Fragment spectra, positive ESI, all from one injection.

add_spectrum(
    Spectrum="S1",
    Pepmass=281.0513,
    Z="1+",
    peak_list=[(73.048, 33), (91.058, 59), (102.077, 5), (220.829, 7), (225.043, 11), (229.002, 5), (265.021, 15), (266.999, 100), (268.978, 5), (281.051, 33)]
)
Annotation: Likely siloxane background ion. Elutes at 279 s.

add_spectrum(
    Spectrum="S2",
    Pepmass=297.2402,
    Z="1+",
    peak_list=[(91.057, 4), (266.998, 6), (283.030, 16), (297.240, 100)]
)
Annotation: Likely siloxane background ion. This scan alone may not settle the call. Elutes at 357 s.

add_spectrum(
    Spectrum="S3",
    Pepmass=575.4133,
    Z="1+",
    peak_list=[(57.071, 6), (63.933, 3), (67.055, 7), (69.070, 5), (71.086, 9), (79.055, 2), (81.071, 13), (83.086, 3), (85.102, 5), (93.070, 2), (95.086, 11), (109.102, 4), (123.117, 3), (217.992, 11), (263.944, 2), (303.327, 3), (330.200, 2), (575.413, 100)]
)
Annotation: Tentative composition C29H60NaO9+. Likely class: Organooxygen compounds. This ion alone may not settle the call. Elutes at 359 s.
Fragment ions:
- 57.071 C4H9+
- 67.055 C5H7+
- 69.070 C5H9+
- 71.086 C5H11+
- 79.055 C6H7+
- 81.071 C6H9+
- 83.086 C6H11+
- 85.102 C6H13+
- 93.070 C7H9+
- 95.086 C7H11+
- 109.102 C8H13+
- 123.117 C9H15+
- 575.413 C29H60NaO9+ precursor

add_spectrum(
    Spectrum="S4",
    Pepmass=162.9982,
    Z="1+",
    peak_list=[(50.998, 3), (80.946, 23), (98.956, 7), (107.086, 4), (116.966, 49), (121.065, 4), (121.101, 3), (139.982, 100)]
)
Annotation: Likely inorganic or metal-containing ion. Elutes at 261 s.

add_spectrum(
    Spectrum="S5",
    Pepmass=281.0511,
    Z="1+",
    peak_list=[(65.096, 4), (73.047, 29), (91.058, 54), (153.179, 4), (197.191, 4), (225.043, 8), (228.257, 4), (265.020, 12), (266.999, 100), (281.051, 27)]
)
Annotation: Likely siloxane background ion. Elutes at 349 s.

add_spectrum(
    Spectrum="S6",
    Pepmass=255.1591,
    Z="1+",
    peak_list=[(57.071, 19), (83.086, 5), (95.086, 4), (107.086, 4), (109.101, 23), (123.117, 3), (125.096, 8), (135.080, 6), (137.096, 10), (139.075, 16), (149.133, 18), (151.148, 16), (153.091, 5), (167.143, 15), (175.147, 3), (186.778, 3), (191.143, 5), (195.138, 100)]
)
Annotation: Ion C14H23O4+, likely [M+H]+ of C14H22O4; structure open. Elutes at 265 s.
Fragment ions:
- 57.071 C4H9+
- 83.086 C6H11+
- 95.086 C7H11+
- 107.086 C8H11+
- 109.101 C8H13+
- 125.096 C8H13O+
- 135.080 C9H11O+
- 137.096 C9H13O+
- 139.075 C8H11O2+
- 149.133 C11H17+
- 151.148 C11H19+
- 153.091 C9H13O2+
- 167.143 C11H19O+
- 191.143 C13H19O+
- 195.138 C12H19O2+

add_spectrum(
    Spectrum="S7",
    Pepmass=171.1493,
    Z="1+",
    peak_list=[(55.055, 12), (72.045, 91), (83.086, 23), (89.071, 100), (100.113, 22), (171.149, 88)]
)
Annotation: Ion C9H19N2O+, likely [M+H]+ of C9H18N2O; structure open. Elutes at 289 s.
Fragment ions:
- 55.055 C4H7+
- 72.045 C3H6NO+
- 83.086 C6H11+
- 89.071 C3H9N2O+
- 100.113 C6H14N+
- 171.149 C9H19N2O+ precursor
Chance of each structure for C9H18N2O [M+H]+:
- 3-Cyclohexyl-1,1-dimethylurea, CN(C)C(=O)NC1CCCCC1: 0.28
- none of these: 0.72

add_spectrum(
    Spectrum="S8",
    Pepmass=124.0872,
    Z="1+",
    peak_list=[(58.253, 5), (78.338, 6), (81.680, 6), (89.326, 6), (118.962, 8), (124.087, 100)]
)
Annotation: The ion is C6H10N3+. This scan alone may not settle the call. Elutes at 277 s.

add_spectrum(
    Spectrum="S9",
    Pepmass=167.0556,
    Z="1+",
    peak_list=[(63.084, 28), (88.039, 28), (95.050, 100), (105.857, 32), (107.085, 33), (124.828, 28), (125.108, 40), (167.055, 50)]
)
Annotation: Tentative composition C5H11O6+. May be an in-source fragment. Elutes at 312 s.

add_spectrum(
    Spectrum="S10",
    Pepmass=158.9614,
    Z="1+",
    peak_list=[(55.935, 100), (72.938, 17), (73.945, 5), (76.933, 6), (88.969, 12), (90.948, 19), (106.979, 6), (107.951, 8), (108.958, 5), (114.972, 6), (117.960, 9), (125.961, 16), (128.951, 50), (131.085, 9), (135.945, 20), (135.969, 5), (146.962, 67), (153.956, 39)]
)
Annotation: Likely inorganic or metal-containing ion. Elutes at 325 s.

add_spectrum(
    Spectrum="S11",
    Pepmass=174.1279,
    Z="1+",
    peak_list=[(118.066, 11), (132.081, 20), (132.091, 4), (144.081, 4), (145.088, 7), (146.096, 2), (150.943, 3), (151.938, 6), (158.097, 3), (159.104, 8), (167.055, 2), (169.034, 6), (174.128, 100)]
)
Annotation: Tentatively 2,2,4-Trimethyl-1,2-dihydroquinoline, CC1=CC(C)(C)Nc2ccccc21 (C12H15N, [M+H]+). Elutes at 359 s.
Fragment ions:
- 118.066 C8H8N+
- 132.081 C9H10N+
- 144.081 C10H10N+
- 145.088 C10H11N+•
- 146.096 C10H12N+
- 158.097 C11H12N+
- 159.104 C11H13N+•
- 174.128 C12H16N+ precursor
Chance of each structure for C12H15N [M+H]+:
- 2,2,4-Trimethyl-1,2-dihydroquinoline, CC1=CC(C)(C)Nc2ccccc21: 0.64
- none of these: 0.36

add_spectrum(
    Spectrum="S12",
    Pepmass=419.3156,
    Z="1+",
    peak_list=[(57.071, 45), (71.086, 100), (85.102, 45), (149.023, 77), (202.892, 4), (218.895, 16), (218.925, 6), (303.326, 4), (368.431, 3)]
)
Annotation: Ion C26H43O4+, likely [M+H]+ of C26H42O4; structure open. Elutes at 274 s.
Fragment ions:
- 57.071 C4H9+
- 71.086 C5H11+
- 85.102 C6H13+
- 149.023 C8H5O3+
Chance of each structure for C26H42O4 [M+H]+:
- Diisononyl phthalate, CC(C)CCCCCCOC(=O)c1ccccc1C(=O)OCCCCCCC(C)C: 0.30
- Bis(3,5,5-trimethylhexyl) phthalate, CC(CCOC(=O)c1ccccc1C(=O)OCCC(C)CC(C)(C)C)CC(C)(C)C: 0.05
- bis(2,4-dimethylheptyl) benzene-1,2-dicarboxylate, CCCC(C)CC(C)COC(=O)c1ccccc1C(=O)OCC(C)CC(C)CCC: 0.03
- none of these: 0.62

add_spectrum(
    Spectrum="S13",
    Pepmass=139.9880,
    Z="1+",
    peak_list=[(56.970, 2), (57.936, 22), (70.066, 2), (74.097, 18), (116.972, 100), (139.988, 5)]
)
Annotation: Likely inorganic or metal-containing ion. This scan alone may not settle the call. Elutes at 337 s.

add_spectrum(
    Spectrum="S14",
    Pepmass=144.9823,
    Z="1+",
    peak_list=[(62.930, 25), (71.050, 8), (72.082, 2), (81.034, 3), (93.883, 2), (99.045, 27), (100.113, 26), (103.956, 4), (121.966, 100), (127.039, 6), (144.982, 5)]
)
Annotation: Likely inorganic or metal-containing ion. Elutes at 355 s.

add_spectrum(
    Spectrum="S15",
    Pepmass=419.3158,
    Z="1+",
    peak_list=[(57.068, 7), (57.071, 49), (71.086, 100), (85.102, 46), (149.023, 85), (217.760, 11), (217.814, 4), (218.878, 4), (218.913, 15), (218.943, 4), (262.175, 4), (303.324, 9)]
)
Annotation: Ion C26H43O4+, likely [M+H]+ of C26H42O4; structure open. Elutes at 358 s.
Fragment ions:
- 57.071 C4H9+
- 71.086 C5H11+
- 85.102 C6H13+
- 149.023 C8H5O3+
Chance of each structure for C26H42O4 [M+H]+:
- Diisononyl phthalate, CC(C)CCCCCCOC(=O)c1ccccc1C(=O)OCCCCCCC(C)C: 0.30
- Bis(3,5,5-trimethylhexyl) phthalate, CC(CCOC(=O)c1ccccc1C(=O)OCCC(C)CC(C)(C)C)CC(C)(C)C: 0.05
- bis(2,4-dimethylheptyl) benzene-1,2-dicarboxylate, CCCC(C)CC(C)COC(=O)c1ccccc1C(=O)OCC(C)CC(C)CCC: 0.03
- none of these: 0.62

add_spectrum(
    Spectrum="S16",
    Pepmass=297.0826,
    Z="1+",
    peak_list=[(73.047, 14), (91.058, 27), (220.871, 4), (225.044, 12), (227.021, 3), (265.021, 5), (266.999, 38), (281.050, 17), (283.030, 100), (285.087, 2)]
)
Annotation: Likely iron adduct ion: FeC10H25O4S+. Elutes at 349 s.

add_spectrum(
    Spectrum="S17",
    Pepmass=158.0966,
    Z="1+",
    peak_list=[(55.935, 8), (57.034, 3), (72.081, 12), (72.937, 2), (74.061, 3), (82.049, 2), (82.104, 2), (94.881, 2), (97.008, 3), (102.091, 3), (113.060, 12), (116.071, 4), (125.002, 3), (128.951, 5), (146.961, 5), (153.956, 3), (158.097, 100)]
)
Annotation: No confident formula. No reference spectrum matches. Elutes at 332 s.

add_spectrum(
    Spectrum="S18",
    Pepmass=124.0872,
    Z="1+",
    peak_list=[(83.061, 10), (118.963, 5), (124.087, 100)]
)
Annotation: The ion is C6H10N3+. This scan alone may not settle the call. Elutes at 288 s.
Fragment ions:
- 83.061 C4H7N2+
- 124.087 C6H10N3+ precursor

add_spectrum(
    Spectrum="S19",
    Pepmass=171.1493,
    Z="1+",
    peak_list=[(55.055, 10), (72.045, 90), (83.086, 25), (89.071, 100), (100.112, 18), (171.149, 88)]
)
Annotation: Ion C9H19N2O+, likely [M+H]+ of C9H18N2O; structure open. Elutes at 326 s.
Fragment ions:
- 55.055 C4H7+
- 72.045 C3H6NO+
- 83.086 C6H11+
- 89.071 C3H9N2O+
- 100.112 C6H14N+
- 171.149 C9H19N2O+ precursor
Chance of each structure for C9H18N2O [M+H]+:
- 3-Cyclohexyl-1,1-dimethylurea, CN(C)C(=O)NC1CCCCC1: 0.28
- none of these: 0.72

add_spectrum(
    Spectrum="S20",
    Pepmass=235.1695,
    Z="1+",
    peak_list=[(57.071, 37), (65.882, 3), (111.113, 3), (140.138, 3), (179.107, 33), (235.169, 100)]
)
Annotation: Ion C15H23O2+, likely [M+H]+ of C15H22O2; structure open. Elutes at 340 s.
Fragment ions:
- 57.071 C4H9+
- 179.107 C11H15O2+
- 235.169 C15H23O2+ precursor
Chance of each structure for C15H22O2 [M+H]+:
- 3,5-Ditert-butyl-4-hydroxybenzaldehyde, CC(C)(C)c1cc(C=O)cc(C(C)(C)C)c1O: 0.44
- 3,5-Di-tert-butylsalicylaldehyde, CC(C)(C)c1cc(C=O)c(O)c(C(C)(C)C)c1: 0.07
- none of these: 0.49

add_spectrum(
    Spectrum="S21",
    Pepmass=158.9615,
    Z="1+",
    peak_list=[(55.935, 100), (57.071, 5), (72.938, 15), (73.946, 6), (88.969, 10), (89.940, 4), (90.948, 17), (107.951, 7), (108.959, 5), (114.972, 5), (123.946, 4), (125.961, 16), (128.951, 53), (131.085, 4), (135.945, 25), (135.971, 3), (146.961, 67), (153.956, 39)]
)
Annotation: Likely inorganic or metal-containing ion. Elutes at 282 s.

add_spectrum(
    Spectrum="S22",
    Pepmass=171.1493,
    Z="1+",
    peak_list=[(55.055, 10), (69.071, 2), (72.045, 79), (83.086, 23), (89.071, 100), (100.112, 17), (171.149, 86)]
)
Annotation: Ion C9H19N2O+, likely [M+H]+ of C9H18N2O; structure open. Elutes at 352 s.
Fragment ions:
- 55.055 C4H7+
- 72.045 C3H6NO+
- 83.086 C6H11+
- 89.071 C3H9N2O+
- 100.112 C6H14N+
- 171.149 C9H19N2O+ precursor
Chance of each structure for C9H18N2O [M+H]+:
- 3-Cyclohexyl-1,1-dimethylurea, CN(C)C(=O)NC1CCCCC1: 0.28
- none of these: 0.72

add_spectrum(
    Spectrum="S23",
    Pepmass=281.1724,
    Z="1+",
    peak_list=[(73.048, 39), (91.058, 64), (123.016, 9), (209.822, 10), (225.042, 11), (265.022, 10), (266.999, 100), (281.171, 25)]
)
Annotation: Likely siloxane background ion. Elutes at 348 s.

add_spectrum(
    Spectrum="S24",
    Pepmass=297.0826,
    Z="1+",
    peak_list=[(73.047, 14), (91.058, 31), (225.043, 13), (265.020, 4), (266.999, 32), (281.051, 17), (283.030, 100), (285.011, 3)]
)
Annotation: Likely iron adduct ion: FeC10H25O4S+. Elutes at 323 s.

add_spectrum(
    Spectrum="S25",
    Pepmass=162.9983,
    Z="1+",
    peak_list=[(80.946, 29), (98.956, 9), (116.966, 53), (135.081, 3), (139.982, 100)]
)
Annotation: Likely inorganic or metal-containing ion. Elutes at 282 s.

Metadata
Mass spectrometer: Q Exactive HF
Run details: method: C18 LC-MS positive mode, Q Exactive HF, DDA; run type: blank
Project: Botrytis-Bacillus - Interaction
MassIVE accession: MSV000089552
